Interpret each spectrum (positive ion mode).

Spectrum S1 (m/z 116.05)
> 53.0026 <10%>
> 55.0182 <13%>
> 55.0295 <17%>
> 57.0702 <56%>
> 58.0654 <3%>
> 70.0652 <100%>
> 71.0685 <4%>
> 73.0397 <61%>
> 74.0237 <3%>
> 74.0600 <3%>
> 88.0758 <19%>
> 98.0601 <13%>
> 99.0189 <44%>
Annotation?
Not annotated. Eluted at 741 s.

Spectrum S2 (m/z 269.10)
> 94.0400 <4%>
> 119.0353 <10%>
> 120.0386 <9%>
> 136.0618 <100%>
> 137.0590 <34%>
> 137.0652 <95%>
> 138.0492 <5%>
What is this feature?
Small ions: 136.0618 C5H6N5+, 119.0353 C5H3N4+. Possible markers: 136.0618 (protonated adenine). Eluted at 730 s.

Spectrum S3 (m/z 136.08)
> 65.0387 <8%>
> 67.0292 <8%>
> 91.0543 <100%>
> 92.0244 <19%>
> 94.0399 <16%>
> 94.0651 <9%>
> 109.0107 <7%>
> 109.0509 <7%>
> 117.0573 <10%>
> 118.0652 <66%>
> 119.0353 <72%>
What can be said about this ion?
Unknown. Eluted at 732 s.

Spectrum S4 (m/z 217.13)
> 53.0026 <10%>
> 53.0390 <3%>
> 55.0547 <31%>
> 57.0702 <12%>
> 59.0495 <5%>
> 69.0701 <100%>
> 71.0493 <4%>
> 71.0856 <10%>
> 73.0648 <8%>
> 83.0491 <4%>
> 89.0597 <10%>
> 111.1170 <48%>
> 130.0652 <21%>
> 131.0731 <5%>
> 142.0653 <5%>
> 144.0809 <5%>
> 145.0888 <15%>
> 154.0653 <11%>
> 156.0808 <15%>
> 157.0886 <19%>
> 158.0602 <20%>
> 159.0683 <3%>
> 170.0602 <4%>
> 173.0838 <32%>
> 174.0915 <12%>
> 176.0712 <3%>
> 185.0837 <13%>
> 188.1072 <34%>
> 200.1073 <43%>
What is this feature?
Small ions: 111.1170 C8H15+, 73.0648 C4H9O+, 71.0856 C5H11+, 69.0701 C5H9+, 57.0702 C4H9+, 55.0547 C4H7+. Eluted at 726 s.

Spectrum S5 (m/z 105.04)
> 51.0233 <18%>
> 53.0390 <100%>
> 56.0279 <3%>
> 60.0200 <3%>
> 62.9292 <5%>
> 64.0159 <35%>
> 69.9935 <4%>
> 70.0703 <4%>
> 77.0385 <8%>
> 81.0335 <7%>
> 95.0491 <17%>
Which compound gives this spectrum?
No annotation. Eluted at 730 s.

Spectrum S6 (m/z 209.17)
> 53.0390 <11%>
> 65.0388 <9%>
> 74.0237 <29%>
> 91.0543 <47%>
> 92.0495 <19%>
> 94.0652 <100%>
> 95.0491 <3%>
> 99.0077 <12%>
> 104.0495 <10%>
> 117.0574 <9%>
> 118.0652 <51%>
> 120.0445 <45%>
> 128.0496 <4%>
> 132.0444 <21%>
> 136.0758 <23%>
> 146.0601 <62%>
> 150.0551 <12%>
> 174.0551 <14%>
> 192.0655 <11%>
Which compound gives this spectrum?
Unassigned. Eluted at 740 s.

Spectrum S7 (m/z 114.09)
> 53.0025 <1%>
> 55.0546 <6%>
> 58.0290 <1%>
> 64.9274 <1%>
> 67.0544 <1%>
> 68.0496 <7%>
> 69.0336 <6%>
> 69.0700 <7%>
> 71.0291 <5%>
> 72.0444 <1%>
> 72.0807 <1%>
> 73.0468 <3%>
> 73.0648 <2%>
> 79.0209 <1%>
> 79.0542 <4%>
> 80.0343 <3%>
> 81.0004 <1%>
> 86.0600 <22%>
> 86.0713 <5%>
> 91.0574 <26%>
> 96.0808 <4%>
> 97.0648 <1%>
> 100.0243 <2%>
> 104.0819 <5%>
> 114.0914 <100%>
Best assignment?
Small ions: 96.0808 C6H10N+, 86.0713 C3H8N3+, 86.0600 C4H8NO+, 73.0648 C4H9O+, 69.0700 C5H9+, 69.0336 C4H5O+, 68.0496 C4H6N+, 55.0546 C4H7+. Eluted at 739 s.

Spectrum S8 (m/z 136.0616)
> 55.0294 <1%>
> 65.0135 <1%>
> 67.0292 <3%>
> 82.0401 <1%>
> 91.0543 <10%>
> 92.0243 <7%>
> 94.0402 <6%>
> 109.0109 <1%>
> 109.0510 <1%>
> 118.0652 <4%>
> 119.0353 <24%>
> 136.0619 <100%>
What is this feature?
Small ions: 119.0353 C5H3N4+, 94.0402 C4H4N3+, 92.0243 C4H2N3+, 91.0543 C7H7+, 67.0292 C3H3N2+. Possible markers: 91.0543 (benzyl or tropylium). Eluted at 727 s.

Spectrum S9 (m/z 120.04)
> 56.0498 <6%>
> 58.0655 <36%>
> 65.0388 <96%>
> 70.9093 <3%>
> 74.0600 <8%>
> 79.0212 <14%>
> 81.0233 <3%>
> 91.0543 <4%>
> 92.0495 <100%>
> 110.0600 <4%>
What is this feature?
Not annotated. Eluted at 737 s.

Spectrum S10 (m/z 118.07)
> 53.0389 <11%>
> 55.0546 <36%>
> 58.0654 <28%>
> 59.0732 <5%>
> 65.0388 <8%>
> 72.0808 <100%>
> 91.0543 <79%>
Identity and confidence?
Small ions: 72.0808 C4H10N+, 58.0654 C3H8N+, 55.0546 C4H7+. Eluted at 740 s.

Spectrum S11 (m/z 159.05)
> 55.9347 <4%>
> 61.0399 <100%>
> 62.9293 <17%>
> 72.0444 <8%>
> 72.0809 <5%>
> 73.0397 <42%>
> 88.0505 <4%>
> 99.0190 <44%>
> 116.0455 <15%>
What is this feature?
Small ions: 99.0190 C3H3N2O2+, 73.0397 C2H5N2O+. Eluted at 736 s.

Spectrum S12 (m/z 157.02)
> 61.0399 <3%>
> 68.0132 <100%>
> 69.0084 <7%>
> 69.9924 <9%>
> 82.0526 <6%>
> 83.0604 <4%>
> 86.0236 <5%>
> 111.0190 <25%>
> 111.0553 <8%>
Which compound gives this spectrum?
Unassigned. Eluted at 738 s.

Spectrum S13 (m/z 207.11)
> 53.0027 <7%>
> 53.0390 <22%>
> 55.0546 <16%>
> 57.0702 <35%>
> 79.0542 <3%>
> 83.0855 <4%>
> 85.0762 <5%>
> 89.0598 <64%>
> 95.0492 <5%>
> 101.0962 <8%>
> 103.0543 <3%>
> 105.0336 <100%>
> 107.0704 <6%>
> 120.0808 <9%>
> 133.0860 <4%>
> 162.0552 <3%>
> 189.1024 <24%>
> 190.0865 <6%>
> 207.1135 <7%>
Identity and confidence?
Small ions: 101.0962 C6H13O+, 89.0598 C4H9O2+, 85.0762 C4H9N2+, 57.0702 C4H9+, 55.0546 C4H7+, 53.0390 C4H5+. Possible markers: 89.0598 (polyethylene glycol unit). Eluted at 726 s.

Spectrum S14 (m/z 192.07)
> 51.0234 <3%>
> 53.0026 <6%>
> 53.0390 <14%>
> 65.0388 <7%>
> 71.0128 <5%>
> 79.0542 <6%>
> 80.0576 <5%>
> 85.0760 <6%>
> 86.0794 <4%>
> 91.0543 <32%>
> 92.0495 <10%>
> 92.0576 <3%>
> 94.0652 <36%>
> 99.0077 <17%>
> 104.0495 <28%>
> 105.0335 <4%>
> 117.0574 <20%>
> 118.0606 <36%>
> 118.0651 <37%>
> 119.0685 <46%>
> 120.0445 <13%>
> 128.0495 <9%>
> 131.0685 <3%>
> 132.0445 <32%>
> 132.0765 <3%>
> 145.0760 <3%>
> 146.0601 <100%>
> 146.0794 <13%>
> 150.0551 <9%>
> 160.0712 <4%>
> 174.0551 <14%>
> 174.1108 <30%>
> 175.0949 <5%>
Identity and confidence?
Small ions: 118.0651 C8H8N+, 71.0128 C3H3O2+, 53.0390 C4H5+. Eluted at 731 s.

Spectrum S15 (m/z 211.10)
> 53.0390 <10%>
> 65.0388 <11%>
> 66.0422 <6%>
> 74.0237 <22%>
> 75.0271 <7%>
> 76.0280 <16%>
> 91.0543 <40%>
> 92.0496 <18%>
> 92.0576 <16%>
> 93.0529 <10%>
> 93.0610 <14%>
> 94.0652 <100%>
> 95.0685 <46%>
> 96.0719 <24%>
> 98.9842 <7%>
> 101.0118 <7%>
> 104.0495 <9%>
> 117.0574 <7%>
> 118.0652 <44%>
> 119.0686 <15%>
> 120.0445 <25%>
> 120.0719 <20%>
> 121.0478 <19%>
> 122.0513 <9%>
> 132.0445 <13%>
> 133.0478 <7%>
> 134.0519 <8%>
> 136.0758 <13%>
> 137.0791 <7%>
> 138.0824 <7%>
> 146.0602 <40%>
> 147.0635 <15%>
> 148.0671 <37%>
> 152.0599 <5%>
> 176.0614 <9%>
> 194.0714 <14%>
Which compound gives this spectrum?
Small ions: 118.0652 C8H8N+, 104.0495 C7H6N+, 94.0652 C6H8N+, 92.0496 C6H6N+, 91.0543 C7H7+, 65.0388 C5H5+, 53.0390 C4H5+. Possible markers: 91.0543 (benzyl or tropylium). Eluted at 739 s.

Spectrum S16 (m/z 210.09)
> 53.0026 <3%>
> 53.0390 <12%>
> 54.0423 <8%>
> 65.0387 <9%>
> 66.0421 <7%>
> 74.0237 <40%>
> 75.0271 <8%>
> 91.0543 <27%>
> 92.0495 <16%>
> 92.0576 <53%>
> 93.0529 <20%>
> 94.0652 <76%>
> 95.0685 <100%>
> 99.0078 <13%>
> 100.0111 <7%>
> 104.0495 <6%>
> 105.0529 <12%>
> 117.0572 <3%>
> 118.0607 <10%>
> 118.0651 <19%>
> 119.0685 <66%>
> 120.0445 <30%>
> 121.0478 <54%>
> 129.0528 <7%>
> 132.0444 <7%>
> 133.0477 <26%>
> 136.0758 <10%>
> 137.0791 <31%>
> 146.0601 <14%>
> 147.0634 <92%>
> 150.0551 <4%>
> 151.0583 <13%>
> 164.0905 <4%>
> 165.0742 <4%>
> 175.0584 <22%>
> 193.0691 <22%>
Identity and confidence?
Small ions: 136.0758 C8H10NO+, 118.0651 C8H8N+, 104.0495 C7H6N+, 94.0652 C6H8N+, 92.0495 C6H6N+, 91.0543 C7H7+, 74.0237 C2H4NO2+, 65.0387 C5H5+, 53.0390 C4H5+. Possible markers: 91.0543 (benzyl or tropylium). Eluted at 738 s.

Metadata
Mass spectrometer: Q Exactive
Run type: standard
Material: metabolite standard mixture 2 (amino acids, organic acids, sugars, lactones, carnitine, choline)
Method: MS/MS fragmentation, positive mode
Title: Glasgow Polyomics Metabolite Standards (mainly amino acid, sugar, nucleotide, and TCA cycle metabolism) measured with pHILIC and HILIC gradients
